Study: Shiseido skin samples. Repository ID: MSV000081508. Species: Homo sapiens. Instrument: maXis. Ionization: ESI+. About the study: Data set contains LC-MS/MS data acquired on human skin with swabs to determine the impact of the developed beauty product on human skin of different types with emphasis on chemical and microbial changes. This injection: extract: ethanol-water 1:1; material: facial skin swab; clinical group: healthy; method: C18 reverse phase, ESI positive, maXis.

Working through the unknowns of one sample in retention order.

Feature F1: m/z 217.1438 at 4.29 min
97.102,2% C7H13+;107.087,5% C8H11+;108.087,5%;125.097,26% C8H13O+;139.006,3%;143.110,4%;153.091,10% C9H13O2+;171.104,3%;171.124,4%;171.158,1%;182.978,4%;189.115,12%;199.140,5%;199.179,5%;200.142,5%;204.102,4%;206.949,2%;217.144,100% C11H21O4+ (precursor)
Identity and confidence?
Ion C11H21O4+, likely [M+H]+ of C11H20O4; structure open.
Candidates for C11H20O4 [M+H]+, with the chance of each: azelaic acid monoethyl ester, CCOC(=O)CCCCCCCC(=O)O (34%); ethyl 3-hydroxy-2-oxononanoate, CCCCCCC(O)C(=O)C(=O)OCC (4%); not listed (62%)

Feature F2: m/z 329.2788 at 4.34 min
120.088,3%;161.070,7%;169.159,8% C11H21O+;171.140,6% C10H19O2+;173.099,2%;184.120,5%;223.164,5%;225.921,6%;226.060,4%;226.218,100% C14H28NO+;226.278,3%;226.859,2%;227.217,11%;234.092,4%;238.866,4%;259.087,5%;273.260,6%;291.191,3%;295.202,6%;310.094,4%;311.873,7%;313.205,4%;324.880,4%;327.175,6%;327.217,5%;327.272,3%;329.280,18%
Annotation?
Best ion formula, uncertain: C18H37N2O3+. This ion alone may not settle the call.

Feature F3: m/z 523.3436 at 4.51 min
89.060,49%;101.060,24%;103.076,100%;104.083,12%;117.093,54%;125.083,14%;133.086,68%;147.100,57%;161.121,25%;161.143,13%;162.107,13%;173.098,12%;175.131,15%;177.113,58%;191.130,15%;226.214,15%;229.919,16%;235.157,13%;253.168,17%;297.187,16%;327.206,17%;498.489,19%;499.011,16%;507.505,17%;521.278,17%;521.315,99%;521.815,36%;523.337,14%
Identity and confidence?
By mass alone: 117.093 C6H13O2+, 104.083 C3H10N3O+, 89.060 C4H9O2+. Often a marker: 89.060 (polyethylene glycol unit); isomers are possible. No confident formula. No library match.

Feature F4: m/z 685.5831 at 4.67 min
131.108,4%;209.127,6% C11H17N2O2+;240.233,100% C15H30NO+;241.243,12%;242.229,5%;243.133,4% C11H19N2O4+;262.197,5%;278.248,4%;293.170,4% C12H25N2O6+;301.050,4%;301.169,7%;302.269,4%;343.297,53%;344.297,12% C23H38NO+;365.279,13%;396.475,5%;406.009,4%;418.430,4%;486.225,4%;537.049,5%;544.236,4%;560.565,5%;562.333,4%;599.026,4%;634.217,4%;682.450,7%;683.365,5%;685.584,44% C38H77N4O6+ (precursor)
Best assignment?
[2M+H]+ of C19H38N2O3; a weak lead is Lauramidopropyl betaine, CCCCCCCCCCCC(=O)NCCC[N+](C)(C)CC(=O)[O-] or something close to it. This ion alone may not settle the call.

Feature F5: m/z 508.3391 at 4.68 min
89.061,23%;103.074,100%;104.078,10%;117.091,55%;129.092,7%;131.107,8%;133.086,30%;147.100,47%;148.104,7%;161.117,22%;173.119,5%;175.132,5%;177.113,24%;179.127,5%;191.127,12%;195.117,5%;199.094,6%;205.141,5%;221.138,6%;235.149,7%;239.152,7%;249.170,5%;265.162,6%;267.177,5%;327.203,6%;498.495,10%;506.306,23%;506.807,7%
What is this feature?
By mass alone: 89.061 C4H9O2+. Often a marker: 89.061 (polyethylene glycol unit); isomers are possible. Ranked ion formulas (unconfirmed): C25H51NO7P+, score 0.32. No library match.

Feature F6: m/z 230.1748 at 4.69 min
76.039,100% C2H6NO2+;81.071,6% C6H9+;95.089,14%;121.099,3%;137.133,7% C10H17+;139.109,3%;155.143,71% C10H19O+;160.840,2%;185.114,7%;201.053,3%;209.135,7%;230.178,35%
Best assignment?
Tentatively Gly-C10:0, CCCCCCCCCC(=O)NCC(=O)O (C12H23NO3, [M+H]+). Class: Carboxylic acids and derivatives.
Candidates for C12H23NO3 [M+H]+, with the chance of each: Gly-C10:0, CCCCCCCCCC(=O)NCC(=O)O (60%); not listed (40%)

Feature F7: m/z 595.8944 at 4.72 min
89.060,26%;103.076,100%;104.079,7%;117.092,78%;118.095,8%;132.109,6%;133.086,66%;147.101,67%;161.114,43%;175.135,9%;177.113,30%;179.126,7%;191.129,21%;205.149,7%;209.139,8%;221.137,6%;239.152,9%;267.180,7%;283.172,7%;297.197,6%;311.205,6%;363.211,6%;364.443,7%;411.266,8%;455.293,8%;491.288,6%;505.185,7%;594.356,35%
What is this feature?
By mass alone: 89.060 C4H9O2+. Often a marker: 89.060 (polyethylene glycol unit); isomers are possible. No confident formula. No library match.

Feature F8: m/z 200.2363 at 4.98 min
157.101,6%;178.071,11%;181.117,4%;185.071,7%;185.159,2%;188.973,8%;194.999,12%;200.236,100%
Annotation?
Best ion formula, uncertain: C13H30N+. This scan alone may not settle the call.
